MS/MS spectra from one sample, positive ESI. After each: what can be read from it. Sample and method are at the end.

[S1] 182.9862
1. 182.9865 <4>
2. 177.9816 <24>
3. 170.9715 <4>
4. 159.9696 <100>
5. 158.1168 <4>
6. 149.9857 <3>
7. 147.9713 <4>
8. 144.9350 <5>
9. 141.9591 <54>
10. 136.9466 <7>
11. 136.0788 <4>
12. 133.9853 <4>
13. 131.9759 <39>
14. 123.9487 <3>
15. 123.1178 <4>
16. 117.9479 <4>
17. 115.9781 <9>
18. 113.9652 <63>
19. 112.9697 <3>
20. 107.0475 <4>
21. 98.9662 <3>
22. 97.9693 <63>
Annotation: Likely inorganic or metal-containing ion. Confidence 0.80. Observed at 1.5 min.

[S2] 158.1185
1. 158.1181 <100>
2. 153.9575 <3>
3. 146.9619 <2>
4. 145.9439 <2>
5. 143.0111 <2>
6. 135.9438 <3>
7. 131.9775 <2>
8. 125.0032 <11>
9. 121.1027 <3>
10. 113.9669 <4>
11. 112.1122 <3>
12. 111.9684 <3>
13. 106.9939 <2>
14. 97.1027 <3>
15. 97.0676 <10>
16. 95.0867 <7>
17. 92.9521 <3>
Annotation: Ion formula C8H16NO2+; adduct and structure open. A better scan would help confirm this. Observed at 1.5 min.

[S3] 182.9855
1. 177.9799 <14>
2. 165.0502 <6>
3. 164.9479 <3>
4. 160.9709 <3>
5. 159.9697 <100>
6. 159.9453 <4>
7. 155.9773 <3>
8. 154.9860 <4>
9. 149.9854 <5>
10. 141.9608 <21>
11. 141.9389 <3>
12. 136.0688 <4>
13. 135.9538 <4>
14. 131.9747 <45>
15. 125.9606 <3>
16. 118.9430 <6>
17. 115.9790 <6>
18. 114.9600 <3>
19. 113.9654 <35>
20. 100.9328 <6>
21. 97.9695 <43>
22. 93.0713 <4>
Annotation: Likely inorganic or metal-containing ion. Confidence 0.80. Observed at 1.5 min.

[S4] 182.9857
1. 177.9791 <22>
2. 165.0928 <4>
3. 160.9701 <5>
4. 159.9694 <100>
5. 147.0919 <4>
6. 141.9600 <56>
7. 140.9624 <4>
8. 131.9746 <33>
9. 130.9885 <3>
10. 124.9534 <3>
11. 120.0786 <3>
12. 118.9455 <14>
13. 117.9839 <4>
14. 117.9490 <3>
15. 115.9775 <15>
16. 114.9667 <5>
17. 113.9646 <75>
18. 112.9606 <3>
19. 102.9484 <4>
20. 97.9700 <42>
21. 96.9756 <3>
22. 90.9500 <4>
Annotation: Likely inorganic or metal-containing ion. Confidence 0.80. Observed at 1.5 min.

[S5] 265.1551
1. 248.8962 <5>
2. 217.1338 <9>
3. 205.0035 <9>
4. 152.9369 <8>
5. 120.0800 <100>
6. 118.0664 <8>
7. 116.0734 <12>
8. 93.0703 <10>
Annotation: Tentative composition C14H21N2O3+. Observed at 1.6 min.

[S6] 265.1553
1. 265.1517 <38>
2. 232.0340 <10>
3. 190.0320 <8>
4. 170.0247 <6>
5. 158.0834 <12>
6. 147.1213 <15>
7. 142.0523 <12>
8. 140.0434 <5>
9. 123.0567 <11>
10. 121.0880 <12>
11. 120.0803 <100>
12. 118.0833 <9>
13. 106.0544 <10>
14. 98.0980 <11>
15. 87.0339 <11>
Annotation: C14H21N2O3+; most likely C14H20N2O3 as [M+H]+. No structure assigned. Observed at 1.7 min.

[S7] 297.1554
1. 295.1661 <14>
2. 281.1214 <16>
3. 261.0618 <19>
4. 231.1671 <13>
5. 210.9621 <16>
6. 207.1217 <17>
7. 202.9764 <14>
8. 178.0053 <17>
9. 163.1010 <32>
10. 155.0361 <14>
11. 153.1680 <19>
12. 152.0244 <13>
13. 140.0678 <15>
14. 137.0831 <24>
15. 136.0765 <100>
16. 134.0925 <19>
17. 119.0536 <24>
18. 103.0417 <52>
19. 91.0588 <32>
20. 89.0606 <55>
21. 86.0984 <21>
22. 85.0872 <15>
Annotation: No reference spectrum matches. No confident formula. Fragments with one fitting formula: 136.0765 C8H10NO+, 89.0606 C4H9O2+. Possible markers: 136.0765 (tyrosine immonium), 89.0606 (polyethylene glycol unit). Observed at 1.8 min.

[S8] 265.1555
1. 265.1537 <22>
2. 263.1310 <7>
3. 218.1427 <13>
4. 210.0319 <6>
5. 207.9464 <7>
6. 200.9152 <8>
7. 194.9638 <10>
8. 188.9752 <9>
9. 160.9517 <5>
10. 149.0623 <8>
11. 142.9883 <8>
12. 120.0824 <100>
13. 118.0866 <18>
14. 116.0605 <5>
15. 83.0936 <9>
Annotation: Ion formula C14H21N2O3+; adduct and structure open. A better scan would help confirm this. Much of the strong signal is not assigned to this ion. Observed at 1.8 min.

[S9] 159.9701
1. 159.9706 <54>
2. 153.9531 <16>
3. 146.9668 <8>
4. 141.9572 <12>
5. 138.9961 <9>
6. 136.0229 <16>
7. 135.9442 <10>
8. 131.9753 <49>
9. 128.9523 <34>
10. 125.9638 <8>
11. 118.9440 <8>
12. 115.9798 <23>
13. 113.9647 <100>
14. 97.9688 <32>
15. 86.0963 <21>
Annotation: Tentative composition C4H2NO4S+. Confidence 0.83. Observed at 1.8 min.
Peak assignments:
113.9647 = C3NO2S+ loss of CH2O2
115.9798 = C3H2NO2S+ loss of CO2
131.9753 = C3H2NO3S+ loss of CO
159.9706 = C4H2NO4S+ (precursor)

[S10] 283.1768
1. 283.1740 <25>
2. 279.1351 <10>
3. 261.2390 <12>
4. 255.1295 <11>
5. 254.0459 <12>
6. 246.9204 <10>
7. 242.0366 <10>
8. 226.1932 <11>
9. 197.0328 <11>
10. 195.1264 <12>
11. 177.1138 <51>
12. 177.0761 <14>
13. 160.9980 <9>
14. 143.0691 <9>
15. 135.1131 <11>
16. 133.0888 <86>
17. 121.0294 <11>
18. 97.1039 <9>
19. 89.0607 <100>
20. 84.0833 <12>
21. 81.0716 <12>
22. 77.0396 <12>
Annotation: Tentatively Hexaethylene glycol, OCCOCCOCCOCCOCCOCCO (C12H26O7, [M+H]+). Observed at 1.8 min.

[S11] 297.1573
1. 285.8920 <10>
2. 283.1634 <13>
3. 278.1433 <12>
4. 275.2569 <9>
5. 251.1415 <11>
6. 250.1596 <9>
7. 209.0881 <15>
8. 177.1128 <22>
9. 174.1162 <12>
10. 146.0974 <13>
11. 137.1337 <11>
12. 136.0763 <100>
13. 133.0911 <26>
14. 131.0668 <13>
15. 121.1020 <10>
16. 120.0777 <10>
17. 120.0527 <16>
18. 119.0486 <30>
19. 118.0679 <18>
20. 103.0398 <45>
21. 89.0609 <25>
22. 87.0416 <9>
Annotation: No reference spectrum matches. No confident formula. Fragments with one fitting formula: 146.0974 C10H12N+, 137.1337 C10H17+, 136.0763 C8H10NO+, 121.1020 C9H13+, 103.0398 C4H7O3+, 89.0609 C4H9O2+. Possible markers: 136.0763 (tyrosine immonium), 89.0609 (polyethylene glycol unit). Observed at 1.8 min.

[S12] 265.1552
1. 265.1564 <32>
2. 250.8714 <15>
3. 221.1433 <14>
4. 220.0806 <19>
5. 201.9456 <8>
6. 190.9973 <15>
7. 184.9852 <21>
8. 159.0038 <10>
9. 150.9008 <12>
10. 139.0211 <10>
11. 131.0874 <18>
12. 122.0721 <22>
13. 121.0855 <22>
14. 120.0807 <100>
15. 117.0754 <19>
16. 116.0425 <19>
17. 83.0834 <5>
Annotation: Tentative composition C14H21N2O3+. Observed at 1.8 min.

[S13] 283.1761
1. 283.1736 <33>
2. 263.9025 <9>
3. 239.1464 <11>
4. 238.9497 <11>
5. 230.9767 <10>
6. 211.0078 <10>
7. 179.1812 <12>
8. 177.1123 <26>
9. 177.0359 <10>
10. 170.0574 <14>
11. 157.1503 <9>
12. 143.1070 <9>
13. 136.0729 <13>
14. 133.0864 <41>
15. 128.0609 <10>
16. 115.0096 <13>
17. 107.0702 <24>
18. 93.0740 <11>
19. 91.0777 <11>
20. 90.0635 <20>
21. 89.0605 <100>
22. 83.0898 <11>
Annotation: Tentatively Hexaethylene glycol, OCCOCCOCCOCCOCCOCCO (C12H26O7, [M+H]+). Likely class: Organooxygen compounds. Confidence 0.56. Observed at 1.8 min.
Chance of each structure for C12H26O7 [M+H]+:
Hexaethylene glycol, OCCOCCOCCOCCOCCOCCO, p=56%
not listed, p=44%
Peak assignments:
89.0605 = C4H9O2+
107.0702 = C4H11O3+
133.0864 = C6H13O3+
143.1070 = C8H15O2+
177.1123 = C8H17O4+
283.1736 = C12H27O7+ (precursor)

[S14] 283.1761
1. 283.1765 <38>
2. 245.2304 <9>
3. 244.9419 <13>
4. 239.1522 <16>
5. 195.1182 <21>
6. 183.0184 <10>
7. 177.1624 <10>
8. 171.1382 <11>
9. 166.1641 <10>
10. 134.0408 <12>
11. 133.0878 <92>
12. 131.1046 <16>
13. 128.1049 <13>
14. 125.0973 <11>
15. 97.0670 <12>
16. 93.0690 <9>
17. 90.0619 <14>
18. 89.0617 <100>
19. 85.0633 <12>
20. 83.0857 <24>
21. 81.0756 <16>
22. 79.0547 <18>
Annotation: Tentative composition C12H27O7+. Much of the strong signal is not assigned to this ion. Observed at 1.8 min.

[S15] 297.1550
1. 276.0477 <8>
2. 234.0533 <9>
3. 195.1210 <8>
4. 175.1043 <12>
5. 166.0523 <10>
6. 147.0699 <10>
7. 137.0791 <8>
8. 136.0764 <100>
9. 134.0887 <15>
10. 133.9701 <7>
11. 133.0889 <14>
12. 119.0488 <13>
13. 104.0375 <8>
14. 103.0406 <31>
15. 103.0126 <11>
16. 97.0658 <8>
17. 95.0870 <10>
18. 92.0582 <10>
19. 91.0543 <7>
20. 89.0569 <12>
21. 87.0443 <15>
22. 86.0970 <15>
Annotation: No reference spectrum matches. No confident formula. Fragments with one fitting formula: 136.0764 C8H10NO+, 97.0658 C6H9O+, 91.0543 C7H7+, 87.0443 C4H7O2+, 86.0970 C5H12N+. Possible markers: 136.0764 (tyrosine immonium), 86.0970 (leucine or isoleucine immonium). Observed at 1.8 min.

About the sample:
Species: Homo sapiens
Acquired on: maXis
Extract: 90% ethanol
Material: feces (swab extract)
Study: AMG 500 09202016
